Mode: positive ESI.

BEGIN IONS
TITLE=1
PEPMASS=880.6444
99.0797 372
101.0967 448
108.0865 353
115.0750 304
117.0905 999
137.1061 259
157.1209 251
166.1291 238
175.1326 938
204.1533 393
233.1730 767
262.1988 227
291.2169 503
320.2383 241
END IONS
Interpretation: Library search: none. No confident formula. Fragments with one fitting formula: 101.0967 C6H13O+. RT = 9.3 min

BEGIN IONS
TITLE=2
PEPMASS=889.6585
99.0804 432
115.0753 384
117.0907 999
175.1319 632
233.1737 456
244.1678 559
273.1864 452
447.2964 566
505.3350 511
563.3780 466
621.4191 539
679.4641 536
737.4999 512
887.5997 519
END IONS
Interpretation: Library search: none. No confident formula. Fragments with one fitting formula: 115.0753 C6H11O2+. RT = 9.3 min

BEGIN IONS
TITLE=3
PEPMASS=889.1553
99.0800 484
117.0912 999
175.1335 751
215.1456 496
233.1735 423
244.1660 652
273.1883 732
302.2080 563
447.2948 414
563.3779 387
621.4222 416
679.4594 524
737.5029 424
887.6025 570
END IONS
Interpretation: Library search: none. No confident formula. Fragments with one fitting formula: 117.0912 C6H13O2+. RT = 9.3 min

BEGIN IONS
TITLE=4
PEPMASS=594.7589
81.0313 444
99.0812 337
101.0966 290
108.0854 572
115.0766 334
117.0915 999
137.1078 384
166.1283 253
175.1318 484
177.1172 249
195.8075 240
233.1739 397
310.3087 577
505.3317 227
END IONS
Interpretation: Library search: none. No confident formula. Fragments with one fitting formula: 137.1078 C8H13N2+, 117.0915 C6H13O2+, 101.0966 C6H13O+, 99.0812 C6H11O+. RT = 9.4 min

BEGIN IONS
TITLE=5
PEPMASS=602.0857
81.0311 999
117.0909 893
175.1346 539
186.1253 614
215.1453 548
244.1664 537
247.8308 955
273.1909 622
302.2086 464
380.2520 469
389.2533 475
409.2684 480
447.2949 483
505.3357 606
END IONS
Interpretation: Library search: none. No confident formula. Fragments with one fitting formula: 117.0909 C6H13O2+. RT = 9.4 min

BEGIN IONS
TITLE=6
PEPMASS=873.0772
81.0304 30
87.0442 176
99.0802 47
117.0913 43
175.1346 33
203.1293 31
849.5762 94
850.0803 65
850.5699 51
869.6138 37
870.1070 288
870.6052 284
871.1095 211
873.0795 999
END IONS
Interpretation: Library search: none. No confident formula. Fragments with one fitting formula: 117.0913 C6H13O2+, 87.0442 C4H7O2+. RT = 9.4 min

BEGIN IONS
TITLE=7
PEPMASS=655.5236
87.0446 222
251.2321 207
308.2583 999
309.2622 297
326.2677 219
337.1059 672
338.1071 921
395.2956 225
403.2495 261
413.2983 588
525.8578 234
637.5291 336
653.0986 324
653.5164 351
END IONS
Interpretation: Best ion formula, uncertain: C37H71N2O7+. RT = 9.4 min

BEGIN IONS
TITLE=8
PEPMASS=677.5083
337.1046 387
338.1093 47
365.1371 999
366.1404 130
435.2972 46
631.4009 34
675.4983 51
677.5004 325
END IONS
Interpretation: Best ion formula, uncertain: C37H70N2NaO7+. RT = 9.4 min

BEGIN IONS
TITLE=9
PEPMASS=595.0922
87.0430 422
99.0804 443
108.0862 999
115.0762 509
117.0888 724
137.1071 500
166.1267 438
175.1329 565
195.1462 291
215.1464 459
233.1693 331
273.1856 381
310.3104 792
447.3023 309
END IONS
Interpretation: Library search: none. No confident formula. Fragments with one fitting formula: 137.1071 C8H13N2+, 99.0804 C6H11O+. RT = 9.4 min

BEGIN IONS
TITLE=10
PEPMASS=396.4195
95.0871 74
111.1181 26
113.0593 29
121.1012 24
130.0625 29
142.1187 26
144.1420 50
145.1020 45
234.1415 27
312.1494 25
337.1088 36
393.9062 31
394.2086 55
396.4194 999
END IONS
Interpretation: Best ion formula, uncertain: C26H54NO+. This scan alone may not settle the call. RT = 9.4 min

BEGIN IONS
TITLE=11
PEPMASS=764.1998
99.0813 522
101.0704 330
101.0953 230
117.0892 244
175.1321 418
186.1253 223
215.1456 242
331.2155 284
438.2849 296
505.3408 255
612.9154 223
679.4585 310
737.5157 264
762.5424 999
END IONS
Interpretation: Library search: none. No confident formula. Fragments with one fitting formula: 101.0704 C4H9N2O+, 99.0813 C6H11O+. RT = 9.4 min

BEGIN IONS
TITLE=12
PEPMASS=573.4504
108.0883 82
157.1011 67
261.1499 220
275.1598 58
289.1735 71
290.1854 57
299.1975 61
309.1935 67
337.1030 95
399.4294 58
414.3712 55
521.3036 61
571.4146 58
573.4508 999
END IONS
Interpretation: Best ion formula, uncertain: C36H61O5+. This scan alone may not settle the call. RT = 9.4 min

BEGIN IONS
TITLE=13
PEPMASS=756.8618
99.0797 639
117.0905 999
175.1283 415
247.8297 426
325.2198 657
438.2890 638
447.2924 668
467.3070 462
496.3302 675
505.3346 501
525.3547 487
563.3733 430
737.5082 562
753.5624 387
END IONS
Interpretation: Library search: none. No confident formula. RT = 9.4 min

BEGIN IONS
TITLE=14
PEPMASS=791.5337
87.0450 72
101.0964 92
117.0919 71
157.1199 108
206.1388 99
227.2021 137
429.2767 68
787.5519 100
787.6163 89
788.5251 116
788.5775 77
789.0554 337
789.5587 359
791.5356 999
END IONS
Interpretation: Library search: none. No confident formula. Fragments with one fitting formula: 101.0964 C6H13O+. RT = 9.4 min

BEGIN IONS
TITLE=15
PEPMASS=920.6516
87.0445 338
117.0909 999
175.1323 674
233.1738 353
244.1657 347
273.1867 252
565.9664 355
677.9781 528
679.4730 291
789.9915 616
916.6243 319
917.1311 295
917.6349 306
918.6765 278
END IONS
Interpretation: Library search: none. No confident formula. Fragments with one fitting formula: 117.0909 C6H13O2+, 87.0445 C4H7O2+. RT = 9.5 min

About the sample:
Sample origin: Homo sapiens
Acquired on: maXis
Study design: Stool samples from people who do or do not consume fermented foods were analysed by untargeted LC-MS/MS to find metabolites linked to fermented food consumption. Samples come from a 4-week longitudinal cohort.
Material: feces
Data set: Danone fermentation study
Accession: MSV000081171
